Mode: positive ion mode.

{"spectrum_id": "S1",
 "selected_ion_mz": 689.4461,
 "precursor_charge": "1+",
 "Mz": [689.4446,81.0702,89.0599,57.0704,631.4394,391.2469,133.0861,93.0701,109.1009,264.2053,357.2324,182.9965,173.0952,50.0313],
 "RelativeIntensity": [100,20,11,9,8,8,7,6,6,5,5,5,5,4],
 "ion": ["C34H66NaO12+ (precursor)","C6H9+","C4H9O2+","C4H9+","C32H64NaO10+ (C2H2O2 lost)","","","C7H9+","C8H13+","","","","",""]}
Call: C34H66NaO12+; most likely C34H66O12 as [M+Na]+. No structure assigned. This ion alone may not settle the call. (p = 0.80). tR 487 s.

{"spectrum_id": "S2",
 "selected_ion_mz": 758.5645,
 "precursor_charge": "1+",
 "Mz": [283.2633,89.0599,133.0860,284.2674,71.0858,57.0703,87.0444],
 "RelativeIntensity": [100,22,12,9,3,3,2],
 "ion": ["C18H35O2+","C4H9O2+","","","","",""]}
Call: [M+NH4]+ of C38H76O13; a weak lead is CCCCCCCCCCCCCCCC(=O)OCCOCCOCCOCCOCCOCCOCCOCCOCCOCCOCCO or something close to it. (p = 0.68). tR 487 s.
Ranked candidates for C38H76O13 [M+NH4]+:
CCCCCCCCCCCCCCCC(=O)OCCOCCOCCOCCOCCOCCOCCOCCOCCOCCOCCO, p=0.68
not listed, p=0.32

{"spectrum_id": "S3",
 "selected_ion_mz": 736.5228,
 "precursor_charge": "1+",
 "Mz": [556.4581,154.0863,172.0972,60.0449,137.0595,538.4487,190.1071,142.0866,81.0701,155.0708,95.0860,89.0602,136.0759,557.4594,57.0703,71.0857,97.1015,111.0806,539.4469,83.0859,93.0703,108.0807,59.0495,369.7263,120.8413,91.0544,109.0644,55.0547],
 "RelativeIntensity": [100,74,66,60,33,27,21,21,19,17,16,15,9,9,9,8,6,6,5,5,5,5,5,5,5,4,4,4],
 "ion": ["C32H62NO6+","C8H12NO2+","C8H14NO3+","C2H6NO+","C8H9O2+","C32H60NO5+","C8H16NO4+","C7H12NO2+","C6H9+","C8H11O3+","C7H11+","C4H9O2+","C8H10NO+","","C4H9+","C5H11+","C7H13+","C7H11O+","C36H59O3+","C6H11+","C7H9+","C7H10N+","C3H7O+","","","C7H7+","",""]}
Call: Best ion formula, uncertain: C38H74NO12+. (p = 0.51). tR 487 s.

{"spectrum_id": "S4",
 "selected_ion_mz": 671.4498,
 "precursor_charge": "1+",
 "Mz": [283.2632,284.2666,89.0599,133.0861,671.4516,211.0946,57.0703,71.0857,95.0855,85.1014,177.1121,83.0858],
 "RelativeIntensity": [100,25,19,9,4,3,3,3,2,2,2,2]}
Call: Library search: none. Ranked ion formulas (unconfirmed): C38H64NaO8+ (score 0.55, explains 85%); C40H63O8+ (score 0.15, explains 80%). If right, neutral C38H64O8, [M+Na]+. By mass alone: 89.0599 C4H9O2+. tR 488 s.

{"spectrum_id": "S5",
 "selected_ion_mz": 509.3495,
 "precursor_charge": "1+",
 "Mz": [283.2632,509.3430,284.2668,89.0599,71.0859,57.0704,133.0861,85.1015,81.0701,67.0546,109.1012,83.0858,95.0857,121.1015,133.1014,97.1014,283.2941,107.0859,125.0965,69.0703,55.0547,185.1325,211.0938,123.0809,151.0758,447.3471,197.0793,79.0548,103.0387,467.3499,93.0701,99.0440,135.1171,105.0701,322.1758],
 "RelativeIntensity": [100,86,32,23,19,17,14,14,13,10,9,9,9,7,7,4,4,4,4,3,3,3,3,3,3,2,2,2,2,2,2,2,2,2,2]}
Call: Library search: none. Formula: undetermined. By mass alone: 109.1012 C8H13+, 95.0857 C7H11+, 89.0599 C4H9O2+, 85.1015 C6H13+, 83.0858 C6H11+, 81.0701 C6H9+, 71.0859 C5H11+, 67.0546 C5H7+, 57.0704 C4H9+. tR 490 s.

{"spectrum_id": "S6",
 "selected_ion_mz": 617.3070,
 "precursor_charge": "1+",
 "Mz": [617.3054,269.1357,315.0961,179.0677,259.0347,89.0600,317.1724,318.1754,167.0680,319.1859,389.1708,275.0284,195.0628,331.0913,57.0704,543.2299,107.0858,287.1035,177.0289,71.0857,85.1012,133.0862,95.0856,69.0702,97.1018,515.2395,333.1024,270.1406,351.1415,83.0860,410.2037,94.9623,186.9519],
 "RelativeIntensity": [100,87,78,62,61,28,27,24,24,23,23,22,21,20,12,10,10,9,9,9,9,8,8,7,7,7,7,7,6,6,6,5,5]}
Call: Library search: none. Formula: undetermined. By mass alone: 107.0858 C8H11+, 97.1018 C7H13+, 95.0856 C7H11+, 89.0600 C4H9O2+, 85.1012 C6H13+, 83.0860 C6H11+, 71.0857 C5H11+, 69.0702 C5H9+, 57.0704 C4H9+. tR 491 s.

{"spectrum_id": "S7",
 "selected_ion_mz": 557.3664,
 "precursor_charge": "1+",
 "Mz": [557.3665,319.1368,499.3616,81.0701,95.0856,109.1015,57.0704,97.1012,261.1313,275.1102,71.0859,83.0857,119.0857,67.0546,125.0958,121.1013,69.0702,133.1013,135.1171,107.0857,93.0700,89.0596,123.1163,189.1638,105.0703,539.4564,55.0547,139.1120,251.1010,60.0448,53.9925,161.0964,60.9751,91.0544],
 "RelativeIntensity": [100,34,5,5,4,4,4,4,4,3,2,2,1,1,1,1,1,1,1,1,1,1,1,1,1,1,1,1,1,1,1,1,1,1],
 "ion": ["C28H54NaO9+ (precursor)","C12H24NaO8+","","C6H9+","C7H11+","C8H13+","C4H9+","C7H13+","C10H22NaO6+","C10H20NaO7+","C5H11+","C6H11+","C9H11+","C5H7+","","","","","","","","","","","","","","","","","","","",""]}
Call: [M+Na]+ of C28H54O9; a weak lead is CCCCCCCCCCCCCCCC(=O)OCCOCCOCCOCCOCCOCC(=O)O or something close to it. A better scan would help confirm this. (p = 0.69). tR 491 s.
Ranked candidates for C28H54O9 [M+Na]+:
CCCCCCCCCCCCCCCC(=O)OCCOCCOCCOCCOCCOCC(=O)O, p=0.69
not listed, p=0.31

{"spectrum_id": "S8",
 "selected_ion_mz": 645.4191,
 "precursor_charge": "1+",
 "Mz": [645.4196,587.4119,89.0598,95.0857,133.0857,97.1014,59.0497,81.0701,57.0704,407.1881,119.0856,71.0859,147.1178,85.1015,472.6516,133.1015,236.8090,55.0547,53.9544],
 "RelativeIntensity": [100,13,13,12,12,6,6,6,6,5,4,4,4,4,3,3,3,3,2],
 "ion": ["C32H62NaO11+ (precursor)","C30H60NaO9+ (C2H2O2 lost)","C4H9O2+","C7H11+","","C7H13+","C3H7O+","C6H9+","C4H9+","C16H32NaO10+","C9H11+","C5H11+","C11H15+","C6H13+","","","","C4H7+",""]}
Call: [M+Na]+ of C32H62O11; a weak lead is CCCCCCCCCCCCCCCC(=O)OCCOCCOCCOCCOCCOCCOCCOCC(=O)O or something close to it. This ion alone may not settle the call. (p = 0.53). tR 488 s.

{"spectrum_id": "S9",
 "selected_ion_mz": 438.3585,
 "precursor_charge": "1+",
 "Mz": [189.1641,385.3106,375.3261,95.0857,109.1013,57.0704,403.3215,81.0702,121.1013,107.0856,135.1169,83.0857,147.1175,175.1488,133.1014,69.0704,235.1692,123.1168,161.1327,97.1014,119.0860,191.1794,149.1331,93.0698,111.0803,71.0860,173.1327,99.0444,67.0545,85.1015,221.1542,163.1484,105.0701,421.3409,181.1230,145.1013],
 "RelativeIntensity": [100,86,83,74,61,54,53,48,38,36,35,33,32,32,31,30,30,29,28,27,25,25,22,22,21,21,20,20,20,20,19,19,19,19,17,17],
 "ion": ["C14H21+","C26H41O2+ (2 H2O + NH3 lost)","C25H43O2+ (CH5NO2 lost)","C7H11+","C8H13+","C4H9+","C26H43O3+ (H2O + NH3 lost)","C6H9+","","C8H11+","C10H15+","C6H11+","C11H15+","C13H19+","","C5H9+","C15H23O2+","C9H15+","C12H17+","C7H13+","C9H11+","C14H23+","C11H17+","C7H9+","C7H11O+","C5H11+","C13H17+","C5H7O2+","C5H7+","C6H13+","C14H21O2+","C12H19+","C8H9+","","C11H17O2+","C11H13+"]}
Call: The ion is C26H48NO4+. A better scan would help confirm this. (p = 0.96). tR 489 s.

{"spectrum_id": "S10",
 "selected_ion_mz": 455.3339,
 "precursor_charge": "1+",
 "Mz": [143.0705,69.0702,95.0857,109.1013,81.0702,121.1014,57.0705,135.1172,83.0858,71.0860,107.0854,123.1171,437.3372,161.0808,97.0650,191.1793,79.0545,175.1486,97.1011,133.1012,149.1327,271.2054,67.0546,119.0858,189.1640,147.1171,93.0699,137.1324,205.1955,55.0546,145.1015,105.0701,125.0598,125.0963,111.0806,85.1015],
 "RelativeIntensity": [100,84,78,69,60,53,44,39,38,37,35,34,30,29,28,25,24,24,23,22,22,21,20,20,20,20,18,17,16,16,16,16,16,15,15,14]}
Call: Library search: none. Ranked ion formulas (unconfirmed): C24H48NaO6+ (score 0.08, explains 96%). By mass alone: 149.1327 C11H17+, 147.1171 C11H15+, 145.1015 C11H13+, 143.0705 C7H11O3+, 137.1324 C10H17+, 135.1172 C10H15+, 125.0598 C7H9O2+, 123.1171 C9H15+, 119.0858 C9H11+, 111.0806 C7H11O+, 109.1013 C8H13+, 107.0854 C8H11+, 105.0701 C8H9+, 97.1011 C7H13+, 97.0650 C6H9O+, 95.0857 C7H11+, 93.0699 C7H9+, 85.1015 C6H13+, 83.0858 C6H11+, 81.0702 C6H9+, 79.0545 C6H7+, 71.0860 C5H11+, 69.0702 C5H9+, 67.0546 C5H7+, 57.0705 C4H9+, 55.0546 C4H7+. tR 492 s.

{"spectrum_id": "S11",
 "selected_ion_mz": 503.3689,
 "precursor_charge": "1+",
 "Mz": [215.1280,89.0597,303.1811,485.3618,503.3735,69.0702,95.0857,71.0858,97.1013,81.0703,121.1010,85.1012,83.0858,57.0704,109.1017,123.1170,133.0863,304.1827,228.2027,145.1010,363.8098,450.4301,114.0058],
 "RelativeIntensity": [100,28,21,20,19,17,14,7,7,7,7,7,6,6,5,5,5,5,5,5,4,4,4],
 "ion": ["C11H19O4+","","","C29H50NaO4+ (H2O lost)","C29H52NaO5+ (precursor)","C5H9+","C7H11+","C5H11+","C7H13+","C6H9+","","C6H13+","C6H11+","C4H9+","C8H13+","C9H15+","","","","C11H13+","","",""]}
Call: Best ion formula, uncertain: C29H52NaO5+. A better scan would help confirm this. (p = 0.68). tR 491 s.

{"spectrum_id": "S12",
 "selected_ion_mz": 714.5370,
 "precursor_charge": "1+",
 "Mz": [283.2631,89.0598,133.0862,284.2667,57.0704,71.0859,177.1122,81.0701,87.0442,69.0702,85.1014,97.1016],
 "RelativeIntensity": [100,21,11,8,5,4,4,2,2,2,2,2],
 "ion": ["C18H35O2+","C4H9O2+","","","C4H9+","C5H11+","","","","","",""]}
Call: [M+NH4]+ of C36H72O12; probably CCCCCCCCCCCCCCCC(=O)OCCOCCOCCOCCOCCOCCOCCOCCOCCOCCO or a near isomer. Class: Fatty Acyls. (p = 0.73). tR 489 s.
Ranked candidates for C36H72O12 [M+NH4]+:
CCCCCCCCCCCCCCCC(=O)OCCOCCOCCOCCOCCOCCOCCOCCOCCOCCO, p=0.73
not listed, p=0.27

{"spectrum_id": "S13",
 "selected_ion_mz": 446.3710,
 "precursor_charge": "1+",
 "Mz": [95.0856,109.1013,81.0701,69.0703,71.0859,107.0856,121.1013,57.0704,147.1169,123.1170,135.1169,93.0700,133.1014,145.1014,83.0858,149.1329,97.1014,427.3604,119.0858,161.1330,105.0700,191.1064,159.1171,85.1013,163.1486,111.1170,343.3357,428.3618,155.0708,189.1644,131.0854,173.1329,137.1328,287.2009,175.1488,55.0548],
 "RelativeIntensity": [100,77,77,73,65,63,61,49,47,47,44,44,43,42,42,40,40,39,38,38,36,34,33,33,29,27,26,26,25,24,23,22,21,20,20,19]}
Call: The ion is C29H49O3+. What was isolated is the M+1 isotope of that ion. (p = 0.95). tR 488 s.

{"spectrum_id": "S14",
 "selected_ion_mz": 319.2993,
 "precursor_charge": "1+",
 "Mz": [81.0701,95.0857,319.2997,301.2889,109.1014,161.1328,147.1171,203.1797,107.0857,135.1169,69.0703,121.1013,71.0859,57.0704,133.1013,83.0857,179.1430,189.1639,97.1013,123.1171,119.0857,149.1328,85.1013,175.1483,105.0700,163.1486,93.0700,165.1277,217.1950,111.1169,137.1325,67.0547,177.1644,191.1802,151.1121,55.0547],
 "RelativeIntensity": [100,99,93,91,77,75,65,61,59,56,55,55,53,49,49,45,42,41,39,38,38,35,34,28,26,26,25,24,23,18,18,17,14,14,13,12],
 "ion": ["C6H9+","C7H11+","C22H39O+ (precursor)","C22H37+ (H2O lost)","C8H13+","C12H17+","C11H15+","C15H23+","C8H11+","C10H15+","C5H9+","","C5H11+","C4H9+","","C6H11+","C12H19O+","C14H21+","C7H13+","C9H15+","C9H11+","C11H17+","C6H13+","C13H19+","C8H9+","C12H19+","C7H9+","C11H17O+","C16H25+","C8H15+","C10H17+","C5H7+","C13H21+","C14H23+","C10H15O+","C4H7+"]}
Call: C22H39O+; most likely C22H40O2 as [M+H-H2O]+. No structure assigned. Class: Fatty Acyls. (p = 0.80). tR 486 s.

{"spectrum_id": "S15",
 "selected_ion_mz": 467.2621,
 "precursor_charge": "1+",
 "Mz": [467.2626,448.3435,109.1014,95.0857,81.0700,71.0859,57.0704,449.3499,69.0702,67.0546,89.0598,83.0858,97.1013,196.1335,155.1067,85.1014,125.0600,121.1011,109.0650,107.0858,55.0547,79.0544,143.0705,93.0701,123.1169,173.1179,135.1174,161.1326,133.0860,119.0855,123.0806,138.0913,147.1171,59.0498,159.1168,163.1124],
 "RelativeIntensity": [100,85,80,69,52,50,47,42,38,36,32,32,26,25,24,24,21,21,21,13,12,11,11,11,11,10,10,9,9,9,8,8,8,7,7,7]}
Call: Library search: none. Formula: undetermined. By mass alone: 173.1179 C9H17O3+, 163.1124 C11H15O+, 161.1326 C12H17+, 159.1168 C12H15+, 147.1171 C11H15+, 143.0705 C7H11O3+, 135.1174 C10H15+, 125.0600 C7H9O2+, 123.1169 C9H15+, 123.0806 C8H11O+, 119.0855 C9H11+, 109.1014 C8H13+, 109.0650 C7H9O+, 107.0858 C8H11+, 97.1013 C7H13+, 95.0857 C7H11+, 93.0701 C7H9+, 89.0598 C4H9O2+, 85.1014 C6H13+, 83.0858 C6H11+, 81.0700 C6H9+, 79.0544 C6H7+, 71.0859 C5H11+, 69.0702 C5H9+, 67.0546 C5H7+, 59.0498 C3H7O+, 57.0704 C4H9+, 55.0547 C4H7+. tR 486 s.

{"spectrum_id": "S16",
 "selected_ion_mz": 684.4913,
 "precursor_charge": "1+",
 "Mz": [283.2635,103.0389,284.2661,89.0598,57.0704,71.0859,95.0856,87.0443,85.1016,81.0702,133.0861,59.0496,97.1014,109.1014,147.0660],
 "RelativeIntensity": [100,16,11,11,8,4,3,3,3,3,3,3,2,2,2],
 "ion": ["C18H35O2+","C4H7O3+","","C4H9O2+","C4H9+","","","","","","","","","",""]}
Call: [M+NH4]+ of C34H66O12; a weak lead is CCCCCCCCCCCCCCCC(=O)OCCOCCOCCOCCOCCOCCOCCOCCOCC(=O)O or something close to it. Class: Carboxylic acids and derivatives. (p = 0.70). tR 488 s.
Ranked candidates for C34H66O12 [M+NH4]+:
CCCCCCCCCCCCCCCC(=O)OCCOCCOCCOCCOCCOCCOCCOCCOCC(=O)O, p=0.70
not listed, p=0.30

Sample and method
Instrument: Q Exactive
Study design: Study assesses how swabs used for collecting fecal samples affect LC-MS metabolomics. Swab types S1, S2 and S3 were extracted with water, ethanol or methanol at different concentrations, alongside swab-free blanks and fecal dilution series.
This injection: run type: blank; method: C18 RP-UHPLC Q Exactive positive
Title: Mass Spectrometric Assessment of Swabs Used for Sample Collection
